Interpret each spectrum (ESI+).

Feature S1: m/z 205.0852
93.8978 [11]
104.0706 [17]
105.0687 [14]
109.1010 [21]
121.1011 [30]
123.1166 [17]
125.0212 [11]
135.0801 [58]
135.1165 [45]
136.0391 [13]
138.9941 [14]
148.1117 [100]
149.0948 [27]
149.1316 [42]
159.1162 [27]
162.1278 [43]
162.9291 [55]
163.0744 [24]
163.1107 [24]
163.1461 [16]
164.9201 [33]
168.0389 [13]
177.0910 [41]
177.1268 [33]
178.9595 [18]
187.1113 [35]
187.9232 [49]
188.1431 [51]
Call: Ion formula probably C12H13O3+. This spectrum alone may not be enough to confirm it. Retention 1354 s.

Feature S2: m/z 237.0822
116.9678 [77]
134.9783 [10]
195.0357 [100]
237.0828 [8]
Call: Probably not a sample metabolite as such: calcium adduct ion, CaC8H21O3S+. Estimated probability 0.93. Retention 1373 s.

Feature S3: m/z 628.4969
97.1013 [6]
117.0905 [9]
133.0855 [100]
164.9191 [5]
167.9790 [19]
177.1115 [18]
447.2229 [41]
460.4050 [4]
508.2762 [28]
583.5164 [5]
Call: [M+NH4]+ of C32H66O10; a weak lead is CCCCCCCCCCCCCCOCCOCCOCCOCCOCCOCCOCCOCCOCCO or something close to it. Class: Organooxygen compounds. Estimated probability 0.52. Retention 1411 s.
Peak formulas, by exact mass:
  97.1013 = C7H13+
  117.0905 = C6H13O2+
  133.0855 = C6H13O3+
  177.1115 = C8H17O4+
Ranked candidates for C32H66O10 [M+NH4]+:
  CCCCCCCCCCCCCCOCCOCCOCCOCCOCCOCCOCCOCCOCCO 0.41
  CCCCCCCCCCCCOCCCCOCCOCCOCCOCCOCCOCCOCCOCCO 0.05
  none of these 0.54

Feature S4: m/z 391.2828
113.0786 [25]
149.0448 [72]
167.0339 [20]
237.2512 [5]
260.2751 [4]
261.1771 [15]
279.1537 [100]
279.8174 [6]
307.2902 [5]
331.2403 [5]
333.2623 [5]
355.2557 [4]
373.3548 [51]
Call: Ion C24H39O4+, likely [M+H]+ of C24H38O4; structure open. Much of the strong signal is not assigned to this ion. Retention 1348 s.

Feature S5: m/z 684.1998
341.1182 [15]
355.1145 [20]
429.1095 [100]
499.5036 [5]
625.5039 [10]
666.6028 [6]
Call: Reads as siloxane background ion. This scan alone may not settle the call. Estimated probability 0.93. Retention 1395 s.

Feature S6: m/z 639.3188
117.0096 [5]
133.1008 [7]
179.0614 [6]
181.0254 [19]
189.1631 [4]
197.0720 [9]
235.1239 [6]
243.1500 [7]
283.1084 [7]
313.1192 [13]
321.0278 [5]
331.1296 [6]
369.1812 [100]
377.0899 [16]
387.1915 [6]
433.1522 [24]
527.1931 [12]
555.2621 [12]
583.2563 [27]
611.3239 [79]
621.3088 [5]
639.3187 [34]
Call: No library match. Ranked ion formulas (unconfirmed): C33H53O8P2+ (100% of fragment height). Losses from the precursor: CO to 611.3239, C4H8 to 583.2563. Small ions: 133.1008 C10H13+. Retention 1405 s.

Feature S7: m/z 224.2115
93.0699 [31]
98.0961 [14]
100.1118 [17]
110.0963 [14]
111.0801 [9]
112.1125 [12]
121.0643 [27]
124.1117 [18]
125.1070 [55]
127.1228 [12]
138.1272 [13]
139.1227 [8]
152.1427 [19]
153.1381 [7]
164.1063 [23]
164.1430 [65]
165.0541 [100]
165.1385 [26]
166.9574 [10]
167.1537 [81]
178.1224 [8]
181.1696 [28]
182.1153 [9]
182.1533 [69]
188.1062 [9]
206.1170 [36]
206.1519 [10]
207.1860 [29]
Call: Ion C13H26N3+, likely [M+H]+ of C13H25N3; structure open. Estimated probability 0.83. Retention 1343 s.
Peak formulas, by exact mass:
  93.0699 = C7H9+
  98.0961 = C6H12N+
  100.1118 = C6H14N+
  110.0963 = C7H12N+
  112.1125 = C7H14N+
  124.1117 = C8H14N+
  125.1070 = C7H13N2+
  127.1228 = C7H15N2+
  138.1272 = C9H16N+
  139.1227 = C8H15N2+
  152.1427 = C10H18N+
  153.1381 = C9H17N2+
  164.1430 = C11H18N+
  165.1385 = C10H17N2+
  167.1537 = C10H19N2+
  181.1696 = C11H21N2+
  207.1860 = C13H23N2+
Ranked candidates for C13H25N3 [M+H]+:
  CC(C)C1N2CC3(C)CN1CC(C)(C2)C3N 0.11
  none of these 0.89

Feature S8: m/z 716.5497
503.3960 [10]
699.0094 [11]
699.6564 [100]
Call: Ion formula C36H78NO12+; adduct and structure open. This scan alone may not settle the call. Much of the strong signal is not assigned to this ion. Retention 1369 s.

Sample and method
Sample origin: Homo sapiens
Acquired on: LTQ Orbitrap Velos
Preparation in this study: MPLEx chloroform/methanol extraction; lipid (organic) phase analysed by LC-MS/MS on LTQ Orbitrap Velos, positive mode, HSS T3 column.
Study design: Primary human airway epithelial cells were infected with icMERS-CoV or mock-infected and collected over a time course (0 to 48 h) for lipidomics. The design allows comparison of infected versus mock cells at matched time points.
This injection: material: primary human airway epithelial cells; extract: MPLEx chloroform/methanol, organic phase; time: 12 h; treatment: mock infection; method: lipidomics, positive mode, LTQ Orbitrap Velos, HSS T3 column
Title: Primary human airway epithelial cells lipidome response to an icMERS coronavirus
